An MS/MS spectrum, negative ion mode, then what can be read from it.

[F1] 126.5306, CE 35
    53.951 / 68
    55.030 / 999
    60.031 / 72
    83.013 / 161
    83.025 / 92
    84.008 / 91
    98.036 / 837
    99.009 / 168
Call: No confident match or formula. tR 14.9 min.

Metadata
MS platform: Thermo Orbitrap Exploris 480
Run type: pooled QC
Sample: chromatography: Reversed phase; ACQUITY UPLC HSS C18 (100 x 2.1mm,1.8um); material: Urine; sample source: Solvent Mixture
Data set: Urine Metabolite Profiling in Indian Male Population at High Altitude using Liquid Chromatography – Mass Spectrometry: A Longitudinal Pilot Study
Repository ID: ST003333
